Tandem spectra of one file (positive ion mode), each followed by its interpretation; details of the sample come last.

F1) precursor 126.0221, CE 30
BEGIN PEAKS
108.0116;481 [C2H6NO2S+]
108.9955;19 [C2H5O3S+]
126.0220;1000 [C2H8NO3S+ (precursor)]
END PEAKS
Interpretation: Likely Taurine, NCCS(=O)(=O)O or a close isomer (C2H7NO3S, [M+H]+). Likely class: Organic sulfonic acids and derivatives. Estimated probability 0.83. Retention time: 10.1 min.
Structure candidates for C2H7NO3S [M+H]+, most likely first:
Taurine, NCCS(=O)(=O)O, p=47%
not listed, p=53%

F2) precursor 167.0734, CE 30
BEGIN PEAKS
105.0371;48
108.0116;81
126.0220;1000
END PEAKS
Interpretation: The ion is C6H15O3S+. This scan alone may not settle the call. Some main peaks are unassigned, so the spectrum may be mixed. The spectrum may be mixed. Retention time: 10.1 min.

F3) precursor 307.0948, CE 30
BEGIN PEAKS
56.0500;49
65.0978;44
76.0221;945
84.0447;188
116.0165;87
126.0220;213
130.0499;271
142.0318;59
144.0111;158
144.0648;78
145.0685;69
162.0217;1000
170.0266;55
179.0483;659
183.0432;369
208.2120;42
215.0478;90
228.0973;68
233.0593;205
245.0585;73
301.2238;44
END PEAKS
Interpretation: Small ions: 130.0499 C5H8NO3+, 84.0447 C4H6NO+. Formula: undetermined. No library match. Retention time: 10.1 min.

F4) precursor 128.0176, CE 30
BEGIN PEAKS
108.0117;20 [C2H6NO2S+]
110.0074;450 [C2H5FNOS+]
110.9914;19 [C2H4FO2S+]
128.0178;1000 [C2H7FNO2S+ (precursor)]
END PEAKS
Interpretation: Tentative composition C2H7FNO2S+. Estimated probability 0.58. Retention time: 10.1 min.
Structure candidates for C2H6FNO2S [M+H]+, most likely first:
2-aminoethanesulfonyl fluoride, NCCS(=O)(=O)F, p=33%
not listed, p=67%

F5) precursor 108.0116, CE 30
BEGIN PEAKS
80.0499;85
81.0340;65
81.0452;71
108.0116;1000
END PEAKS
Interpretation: Tentative composition C2H6NO2S+. Another ion of the same compound would help confirm this. Retention time: 10.1 min.

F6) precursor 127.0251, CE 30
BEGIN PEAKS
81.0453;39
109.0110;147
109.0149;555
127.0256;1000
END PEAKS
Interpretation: The ion is C2H8NO3S+. What was isolated is the M+1 isotope of that ion. Retention time: 10.1 min.

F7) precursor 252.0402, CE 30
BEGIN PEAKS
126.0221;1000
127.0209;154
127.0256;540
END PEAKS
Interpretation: Tentative composition C4H15N2O6S2+. What was isolated is the M+1 isotope of that ion. Estimated probability 0.57. Retention time: 10.1 min.

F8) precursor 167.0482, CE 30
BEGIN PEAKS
108.0116;82 [C2H6NO2S+]
126.0220;1000 [C2H8NO3S+]
END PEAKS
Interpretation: The ion is C4H11N2O3S+. Likely class: Organic sulfonic acids and derivatives. Estimated probability 0.99. Retention time: 10.1 min.

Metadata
Species: Mus musculus
Mass spectrometer: Thermo Q Exactive HF-X Orbitrap
Treatment: fed (control)
Extract: acetonitrile/methanol/water 4/4/2
Genotype: wild type
Material: Liver
Method: HILIC positive mode
Dataset: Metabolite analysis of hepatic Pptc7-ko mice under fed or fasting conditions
